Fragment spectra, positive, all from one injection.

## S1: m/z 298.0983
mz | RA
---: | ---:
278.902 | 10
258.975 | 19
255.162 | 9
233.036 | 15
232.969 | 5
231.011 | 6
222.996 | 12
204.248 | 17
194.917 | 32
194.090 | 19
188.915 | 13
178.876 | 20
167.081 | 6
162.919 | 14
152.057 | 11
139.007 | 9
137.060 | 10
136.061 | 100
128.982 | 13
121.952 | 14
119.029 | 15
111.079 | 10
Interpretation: Tentative composition C11H16N5O3S+. This scan alone may not settle the call. Much of the strong signal is not assigned to this ion. Retention time: 2.3 min.

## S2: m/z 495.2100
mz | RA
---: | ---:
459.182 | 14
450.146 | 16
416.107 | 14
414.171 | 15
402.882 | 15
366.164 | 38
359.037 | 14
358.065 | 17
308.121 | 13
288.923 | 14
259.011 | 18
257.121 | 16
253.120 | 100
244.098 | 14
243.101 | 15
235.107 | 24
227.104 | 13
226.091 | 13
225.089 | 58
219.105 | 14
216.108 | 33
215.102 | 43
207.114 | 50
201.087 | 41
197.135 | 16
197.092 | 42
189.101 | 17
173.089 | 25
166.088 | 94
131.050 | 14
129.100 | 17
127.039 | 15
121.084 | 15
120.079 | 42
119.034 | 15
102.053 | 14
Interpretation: Losses from the precursor: C5H7NO3 to 366.164. Ion C22H31N4O9+, likely [M+H]+ of C22H30N4O9; structure open. This scan alone may not settle the call. Retention time: 2.9 min.
Ranked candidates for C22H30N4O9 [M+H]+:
- NC(CCC(=O)O)C(=O)N1CC(O)CC1C(=O)NC(CO)C(=O)NC(Cc1ccccc1)C(=O)O (in silico), p=10%
- not listed, p=90%

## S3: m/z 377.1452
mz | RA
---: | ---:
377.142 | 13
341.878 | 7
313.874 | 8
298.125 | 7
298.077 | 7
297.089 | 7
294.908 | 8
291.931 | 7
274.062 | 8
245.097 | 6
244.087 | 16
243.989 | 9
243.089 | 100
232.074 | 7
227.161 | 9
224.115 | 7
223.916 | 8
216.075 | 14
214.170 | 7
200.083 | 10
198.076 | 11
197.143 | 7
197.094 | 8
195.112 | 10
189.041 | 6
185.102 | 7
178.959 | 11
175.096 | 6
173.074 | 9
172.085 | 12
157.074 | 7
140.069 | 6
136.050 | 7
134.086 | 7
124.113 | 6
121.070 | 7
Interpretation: [M+H]+ of C17H20N4O6; best candidate, uncertain: Riboflavin, Cc1cc2nc3c(=O)[nH]c(=O)nc-3n(CC(O)C(O)C(O)CO)c2cc1C. Likely class: Pteridines and derivatives. Retention time: 3.1 min.
Ranked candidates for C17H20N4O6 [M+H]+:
- Riboflavin, Cc1cc2nc3c(=O)[nH]c(=O)nc-3n(CC(O)C(O)C(O)CO)c2cc1C, p=65%
- Cc1cc2nc(-c3nnco3)c(=O)n(CC(O)C(O)C(O)CO)c2cc1C, p=9%
- Cc1cc2nc3[nH]c(=O)n(CC(O)C(O)C(O)CO)c(=O)c3nc2cc1C, p=6%
- Cc1cccc2c1nc1c(=O)n(C)c(=O)nc-1n2CC(O)C(O)C(O)CO, p=3%
- not listed, p=17%

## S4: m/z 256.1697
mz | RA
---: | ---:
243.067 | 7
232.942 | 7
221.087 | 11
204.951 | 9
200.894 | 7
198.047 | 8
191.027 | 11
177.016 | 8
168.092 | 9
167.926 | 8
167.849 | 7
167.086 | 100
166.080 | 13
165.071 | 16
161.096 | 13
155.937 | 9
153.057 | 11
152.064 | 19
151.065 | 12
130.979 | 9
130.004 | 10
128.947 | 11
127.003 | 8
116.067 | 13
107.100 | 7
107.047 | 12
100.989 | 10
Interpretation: The ion is C17H22NO+. Much of the strong signal is not assigned to this ion. Retention time: 4.1 min.

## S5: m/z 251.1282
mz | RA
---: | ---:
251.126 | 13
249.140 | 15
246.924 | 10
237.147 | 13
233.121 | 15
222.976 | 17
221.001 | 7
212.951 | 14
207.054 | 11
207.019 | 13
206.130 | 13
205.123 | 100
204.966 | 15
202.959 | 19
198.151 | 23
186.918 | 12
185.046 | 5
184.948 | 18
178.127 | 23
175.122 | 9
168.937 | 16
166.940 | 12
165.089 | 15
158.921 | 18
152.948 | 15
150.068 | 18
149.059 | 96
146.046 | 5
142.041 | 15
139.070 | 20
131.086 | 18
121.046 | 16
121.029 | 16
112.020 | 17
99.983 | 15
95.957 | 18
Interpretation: Losses from the precursor: CH2O2 to 205.123. The ion is C14H19O4+. Much of the strong signal is not assigned to this ion. Retention time: 4.8 min.

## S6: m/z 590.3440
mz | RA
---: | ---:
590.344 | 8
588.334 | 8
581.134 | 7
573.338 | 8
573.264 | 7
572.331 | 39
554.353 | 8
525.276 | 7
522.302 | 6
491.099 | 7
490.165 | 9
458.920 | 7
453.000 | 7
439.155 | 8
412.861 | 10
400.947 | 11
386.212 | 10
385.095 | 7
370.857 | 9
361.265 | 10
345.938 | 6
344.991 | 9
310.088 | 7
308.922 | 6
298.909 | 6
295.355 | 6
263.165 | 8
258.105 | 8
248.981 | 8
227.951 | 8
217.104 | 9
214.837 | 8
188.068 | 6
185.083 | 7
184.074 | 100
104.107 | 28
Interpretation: Losses from the precursor: H2O to 572.331. Tentative composition C29H53NO9P+. Retention time: 5.2 min.

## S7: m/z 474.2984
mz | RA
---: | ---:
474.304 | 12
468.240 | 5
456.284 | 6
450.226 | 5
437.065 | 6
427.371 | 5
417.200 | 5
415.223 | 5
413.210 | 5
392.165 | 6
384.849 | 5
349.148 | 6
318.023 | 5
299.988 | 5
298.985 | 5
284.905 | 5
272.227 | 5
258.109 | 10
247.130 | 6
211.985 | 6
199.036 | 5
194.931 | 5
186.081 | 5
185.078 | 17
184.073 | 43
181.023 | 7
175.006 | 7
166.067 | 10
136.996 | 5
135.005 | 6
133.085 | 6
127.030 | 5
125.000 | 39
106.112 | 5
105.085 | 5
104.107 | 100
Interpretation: Tentative composition C24H45NO6P+. Retention time: 5.4 min.

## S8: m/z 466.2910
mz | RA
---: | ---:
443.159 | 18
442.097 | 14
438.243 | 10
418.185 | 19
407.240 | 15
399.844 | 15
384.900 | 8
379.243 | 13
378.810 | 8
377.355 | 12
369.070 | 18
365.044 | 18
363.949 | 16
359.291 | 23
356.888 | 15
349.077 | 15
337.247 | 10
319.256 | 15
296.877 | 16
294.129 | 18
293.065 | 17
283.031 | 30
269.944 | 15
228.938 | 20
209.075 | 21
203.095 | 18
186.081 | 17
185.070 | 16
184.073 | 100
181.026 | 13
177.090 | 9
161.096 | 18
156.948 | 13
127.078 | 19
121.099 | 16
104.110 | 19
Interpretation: Tentative composition C22H45NO7P+. This scan alone may not settle the call. Much of the strong signal is not assigned to this ion. Retention time: 5.4 min.

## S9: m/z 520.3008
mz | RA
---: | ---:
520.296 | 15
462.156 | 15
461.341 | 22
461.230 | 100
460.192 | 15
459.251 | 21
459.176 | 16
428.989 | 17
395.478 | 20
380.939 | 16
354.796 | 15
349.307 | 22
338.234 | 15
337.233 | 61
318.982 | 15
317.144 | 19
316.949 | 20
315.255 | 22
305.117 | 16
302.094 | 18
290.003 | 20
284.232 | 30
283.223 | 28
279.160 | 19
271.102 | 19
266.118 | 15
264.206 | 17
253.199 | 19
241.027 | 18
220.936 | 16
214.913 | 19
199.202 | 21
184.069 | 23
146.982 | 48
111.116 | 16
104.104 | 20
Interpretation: Tentative composition C23H48NNaO8P+. This ion alone may not settle the call. Retention time: 5.4 min.

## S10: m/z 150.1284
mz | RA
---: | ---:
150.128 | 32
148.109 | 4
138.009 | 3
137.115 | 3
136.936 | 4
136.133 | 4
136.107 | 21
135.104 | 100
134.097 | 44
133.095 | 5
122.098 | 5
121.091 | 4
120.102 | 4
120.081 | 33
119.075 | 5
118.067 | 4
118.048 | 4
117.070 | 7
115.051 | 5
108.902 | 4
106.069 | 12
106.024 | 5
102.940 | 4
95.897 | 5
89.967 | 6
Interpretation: Tentative composition C10H16N+. This scan alone may not settle the call. Retention time: 5.5 min.

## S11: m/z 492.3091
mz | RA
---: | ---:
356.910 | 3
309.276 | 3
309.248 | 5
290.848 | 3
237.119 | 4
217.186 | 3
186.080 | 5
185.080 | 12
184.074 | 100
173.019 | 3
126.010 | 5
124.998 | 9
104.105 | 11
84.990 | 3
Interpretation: Tentatively the lipid LPC 16:2 (C24H46NO7P, [M+H]+). Retention time: 5.5 min.

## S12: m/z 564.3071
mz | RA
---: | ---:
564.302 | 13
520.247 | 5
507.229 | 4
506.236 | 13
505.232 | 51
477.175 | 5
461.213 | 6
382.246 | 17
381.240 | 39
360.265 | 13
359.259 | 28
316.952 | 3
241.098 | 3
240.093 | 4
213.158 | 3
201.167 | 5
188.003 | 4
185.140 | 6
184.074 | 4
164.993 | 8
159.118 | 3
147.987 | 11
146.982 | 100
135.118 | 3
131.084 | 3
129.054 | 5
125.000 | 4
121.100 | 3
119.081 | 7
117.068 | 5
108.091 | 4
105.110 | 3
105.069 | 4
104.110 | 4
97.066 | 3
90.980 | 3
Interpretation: Losses from the precursor: C3H9N to 505.232. Likely the lipid LPC 20:5 (C28H48NO7P, [M+Na]+). Retention time: 5.8 min.

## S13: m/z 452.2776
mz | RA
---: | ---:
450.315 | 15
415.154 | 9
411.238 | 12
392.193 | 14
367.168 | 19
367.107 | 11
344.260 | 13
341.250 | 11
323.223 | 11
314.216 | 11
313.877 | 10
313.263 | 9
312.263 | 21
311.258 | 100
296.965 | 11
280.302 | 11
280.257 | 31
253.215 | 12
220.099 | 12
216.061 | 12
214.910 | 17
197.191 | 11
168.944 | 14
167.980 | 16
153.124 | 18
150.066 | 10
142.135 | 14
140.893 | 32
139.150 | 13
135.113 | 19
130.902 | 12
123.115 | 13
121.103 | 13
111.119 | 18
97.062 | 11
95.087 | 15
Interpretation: Losses from the precursor: C2H8NO4P to 311.258. Tentatively the lipid LPE 16:1 (C21H42NO7P, [M+H]+). Retention time: 5.8 min.

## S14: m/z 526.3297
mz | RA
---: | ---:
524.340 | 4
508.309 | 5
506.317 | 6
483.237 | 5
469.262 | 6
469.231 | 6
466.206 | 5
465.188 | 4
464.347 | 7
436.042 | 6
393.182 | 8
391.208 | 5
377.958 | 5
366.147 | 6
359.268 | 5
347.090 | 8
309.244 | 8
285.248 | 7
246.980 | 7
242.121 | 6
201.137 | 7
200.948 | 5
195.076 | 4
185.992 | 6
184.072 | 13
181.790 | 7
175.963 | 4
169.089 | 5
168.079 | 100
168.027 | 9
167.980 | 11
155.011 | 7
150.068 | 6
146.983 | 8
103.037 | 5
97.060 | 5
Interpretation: Tentative composition C28H49NO6P+. Retention time: 5.8 min.

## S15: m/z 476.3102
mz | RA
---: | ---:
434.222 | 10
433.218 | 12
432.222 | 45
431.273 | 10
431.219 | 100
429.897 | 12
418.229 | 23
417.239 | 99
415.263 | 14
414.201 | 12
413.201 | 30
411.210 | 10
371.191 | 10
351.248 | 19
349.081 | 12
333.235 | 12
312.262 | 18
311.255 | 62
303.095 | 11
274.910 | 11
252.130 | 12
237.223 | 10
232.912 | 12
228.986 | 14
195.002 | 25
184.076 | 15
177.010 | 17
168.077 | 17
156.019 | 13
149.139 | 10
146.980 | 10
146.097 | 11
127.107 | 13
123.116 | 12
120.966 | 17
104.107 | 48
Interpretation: Tentative composition C22H48NNaO6P+. This scan alone may not settle the call. Retention time: 5.8 min.

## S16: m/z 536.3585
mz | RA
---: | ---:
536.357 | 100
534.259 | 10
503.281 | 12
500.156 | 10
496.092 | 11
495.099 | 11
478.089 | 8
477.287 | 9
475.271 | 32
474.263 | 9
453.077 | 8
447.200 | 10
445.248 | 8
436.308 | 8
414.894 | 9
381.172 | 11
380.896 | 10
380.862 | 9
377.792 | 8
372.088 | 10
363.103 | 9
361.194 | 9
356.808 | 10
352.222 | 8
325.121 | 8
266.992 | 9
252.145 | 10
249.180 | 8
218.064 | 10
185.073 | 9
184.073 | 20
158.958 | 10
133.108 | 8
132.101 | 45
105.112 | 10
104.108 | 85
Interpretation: Losses from the precursor: C3H9N to 477.287. Tentative composition C30H50NO7+. This scan alone may not settle the call. Retention time: 5.9 min.

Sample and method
Source given for the study: Scleractinia
Instrument: maXis
Preparation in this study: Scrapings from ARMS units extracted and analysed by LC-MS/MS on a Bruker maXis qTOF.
Material: ARMS unit scrapings
Method: maXis qTOF LC-MS
Setting: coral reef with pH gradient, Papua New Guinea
Project: Papua New Guinea pH gradient ARMS
Keywords: marine, coral, ARMS
